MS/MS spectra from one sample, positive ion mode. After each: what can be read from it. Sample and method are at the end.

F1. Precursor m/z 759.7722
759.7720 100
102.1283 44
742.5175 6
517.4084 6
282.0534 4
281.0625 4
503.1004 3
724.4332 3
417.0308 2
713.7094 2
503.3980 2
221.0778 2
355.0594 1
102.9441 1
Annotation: Small ions: 102.1283 C6H16N+. Candidate ion formulas, none certain: C50H99N2O2+ (score 0.24, explains 38%). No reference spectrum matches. Elutes at 592 s.

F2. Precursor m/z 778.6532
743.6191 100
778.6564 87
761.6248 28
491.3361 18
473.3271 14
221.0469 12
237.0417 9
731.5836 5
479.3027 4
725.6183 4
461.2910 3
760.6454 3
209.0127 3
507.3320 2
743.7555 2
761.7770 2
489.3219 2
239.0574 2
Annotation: Losses from the precursor: NH3 to 761.6248, H2O + NH3 to 743.6191. No confident formula. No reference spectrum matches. Elutes at 622 s.

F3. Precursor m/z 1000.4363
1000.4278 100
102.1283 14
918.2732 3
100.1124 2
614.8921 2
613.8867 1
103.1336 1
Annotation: Small ions: 102.1283 C6H16N+, 100.1124 C6H14N+. No confident formula. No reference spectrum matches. Elutes at 629 s.

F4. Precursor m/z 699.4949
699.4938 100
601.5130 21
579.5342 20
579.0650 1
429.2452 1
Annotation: Ion C37H73NaO8P+, likely [M+Na]+ of C37H73O8P; structure open. Class: Glycerophospholipids. Confidence 0.80. Elutes at 642 s.

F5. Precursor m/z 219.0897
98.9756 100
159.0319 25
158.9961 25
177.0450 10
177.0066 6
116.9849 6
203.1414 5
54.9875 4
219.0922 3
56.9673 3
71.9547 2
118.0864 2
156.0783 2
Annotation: Likely metal adduct ion. Confidence 0.71. Elutes at 644 s.

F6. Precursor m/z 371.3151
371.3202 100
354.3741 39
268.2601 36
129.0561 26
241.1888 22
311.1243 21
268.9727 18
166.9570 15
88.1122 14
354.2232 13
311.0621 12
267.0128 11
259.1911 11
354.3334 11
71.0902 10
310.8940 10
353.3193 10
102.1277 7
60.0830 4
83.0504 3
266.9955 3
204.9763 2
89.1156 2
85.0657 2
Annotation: Small ions: 102.1277 C6H16N+, 88.1122 C5H14N+. No confident formula. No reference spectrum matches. Elutes at 644 s.

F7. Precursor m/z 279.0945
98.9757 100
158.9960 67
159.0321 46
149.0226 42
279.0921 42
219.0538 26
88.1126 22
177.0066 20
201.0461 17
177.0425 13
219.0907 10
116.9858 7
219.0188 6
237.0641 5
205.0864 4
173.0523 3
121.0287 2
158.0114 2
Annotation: The ion is C18H16OP+. Much of the strong signal is not assigned to this ion. Elutes at 648 s.

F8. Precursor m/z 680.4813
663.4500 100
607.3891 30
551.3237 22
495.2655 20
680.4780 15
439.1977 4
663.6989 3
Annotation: Fragments: 663.4500 C42H64O4P+, 607.3891 C38H56O4P+, 495.2655 C30H40O4P+. Likely Tris(2,4-di-tert-butylphenyl)phosphate, CC(C)(C)c1ccc(OP(=O)(Oc2ccc(C(C)(C)C)cc2C(C)(C)C)Oc2ccc(C(C)(C)C)cc2C(C)(C)C)c(C(C)(C)C)c1 or a close isomer (C42H63O4P, [M+NH4]+). Class: Organic phosphoric acids and derivatives. Confidence 0.78. Elutes at 649 s.
Ranked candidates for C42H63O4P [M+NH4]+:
- Tris(2,4-di-tert-butylphenyl)phosphate, CC(C)(C)c1ccc(OP(=O)(Oc2ccc(C(C)(C)C)cc2C(C)(C)C)Oc2ccc(C(C)(C)C)cc2C(C)(C)C)c(C(C)(C)C)c1 (0.36)
- tris(3,5-ditert-butylphenyl) phosphate, CC(C)(C)c1cc(OP(=O)(Oc2cc(C(C)(C)C)cc(C(C)(C)C)c2)Oc2cc(C(C)(C)C)cc(C(C)(C)C)c2)cc(C(C)(C)C)c1 (0.04)
- not listed (0.60)

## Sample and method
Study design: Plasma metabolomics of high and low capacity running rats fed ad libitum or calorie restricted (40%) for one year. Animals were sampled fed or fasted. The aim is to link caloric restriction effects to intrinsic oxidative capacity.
Sample: material: lipid standards; run type: standard; method: reversed phase LC-QTOF
Dataset: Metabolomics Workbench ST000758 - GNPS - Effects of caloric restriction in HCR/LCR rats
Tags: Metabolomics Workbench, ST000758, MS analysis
